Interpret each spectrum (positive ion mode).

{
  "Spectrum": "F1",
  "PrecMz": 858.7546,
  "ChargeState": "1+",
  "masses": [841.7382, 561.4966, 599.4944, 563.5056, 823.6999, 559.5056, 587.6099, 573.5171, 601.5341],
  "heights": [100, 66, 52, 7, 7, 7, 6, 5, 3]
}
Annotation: Tentative composition C54H100NO6+. It comes off at 27.0 min.

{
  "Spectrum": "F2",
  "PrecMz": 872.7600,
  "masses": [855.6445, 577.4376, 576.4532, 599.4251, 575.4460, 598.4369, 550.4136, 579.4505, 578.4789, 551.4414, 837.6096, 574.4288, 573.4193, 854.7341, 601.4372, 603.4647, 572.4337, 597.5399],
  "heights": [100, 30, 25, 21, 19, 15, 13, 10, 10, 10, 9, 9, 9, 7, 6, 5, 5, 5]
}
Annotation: Composition C55H100NO6+; not identified further. The selected precursor is its M+2 isotope peak. It comes off at 27.0 min.

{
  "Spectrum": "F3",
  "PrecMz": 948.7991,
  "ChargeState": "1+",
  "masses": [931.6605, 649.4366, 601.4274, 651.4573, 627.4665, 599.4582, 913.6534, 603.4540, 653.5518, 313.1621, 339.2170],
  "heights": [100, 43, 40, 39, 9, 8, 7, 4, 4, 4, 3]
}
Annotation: Tentative composition C61H106NO6+. This scan alone may not settle the call. Much of the strong signal is not assigned to this ion. It comes off at 27.1 min.

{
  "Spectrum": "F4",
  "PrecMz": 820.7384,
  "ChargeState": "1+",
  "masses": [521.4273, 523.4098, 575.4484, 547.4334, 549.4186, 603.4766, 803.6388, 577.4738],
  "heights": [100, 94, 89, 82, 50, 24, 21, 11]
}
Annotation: Composition C51H98NO6+; not identified further. This scan alone may not settle the call. Much of the strong signal is not assigned to this ion. It comes off at 27.1 min.

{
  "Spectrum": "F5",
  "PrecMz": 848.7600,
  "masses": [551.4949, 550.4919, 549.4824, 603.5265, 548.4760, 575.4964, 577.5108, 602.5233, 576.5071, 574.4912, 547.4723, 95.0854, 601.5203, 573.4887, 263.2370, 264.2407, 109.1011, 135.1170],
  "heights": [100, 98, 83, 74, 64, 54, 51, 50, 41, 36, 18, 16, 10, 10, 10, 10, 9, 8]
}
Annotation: Composition C53H100NO6+; not identified further. The selected precursor is its M+2 isotope peak. It comes off at 27.1 min.

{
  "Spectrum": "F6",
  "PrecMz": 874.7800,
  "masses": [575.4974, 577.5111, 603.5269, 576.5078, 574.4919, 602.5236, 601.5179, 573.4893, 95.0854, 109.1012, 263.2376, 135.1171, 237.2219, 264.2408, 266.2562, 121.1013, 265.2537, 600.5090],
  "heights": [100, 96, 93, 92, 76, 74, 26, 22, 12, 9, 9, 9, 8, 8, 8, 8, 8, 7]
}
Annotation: Low-mass fragments fit 135.1171 C10H15+, 121.1013 C9H13+, 109.1012 C8H13+, 95.0854 C7H11+. No formula scored well. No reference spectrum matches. It comes off at 27.1 min.

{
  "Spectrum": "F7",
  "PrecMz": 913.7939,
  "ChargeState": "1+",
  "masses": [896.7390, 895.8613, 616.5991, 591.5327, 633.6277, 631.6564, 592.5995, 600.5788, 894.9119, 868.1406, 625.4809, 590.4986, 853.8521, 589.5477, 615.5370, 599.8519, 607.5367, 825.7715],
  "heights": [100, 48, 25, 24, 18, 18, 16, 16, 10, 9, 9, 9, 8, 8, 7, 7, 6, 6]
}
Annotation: Tentative composition C57H105N2O6+. This ion alone may not settle the call. It comes off at 27.4 min.

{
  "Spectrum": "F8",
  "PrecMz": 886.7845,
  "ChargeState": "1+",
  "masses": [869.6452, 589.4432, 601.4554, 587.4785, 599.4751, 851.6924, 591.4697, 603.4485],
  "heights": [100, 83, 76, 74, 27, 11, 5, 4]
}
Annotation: Tentative composition C56H104NO6+. Much of the strong signal is not assigned to this ion. It comes off at 27.4 min.

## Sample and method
Organism or sample type: Homo sapiens
MS platform: LTQ Velos ETD
Sample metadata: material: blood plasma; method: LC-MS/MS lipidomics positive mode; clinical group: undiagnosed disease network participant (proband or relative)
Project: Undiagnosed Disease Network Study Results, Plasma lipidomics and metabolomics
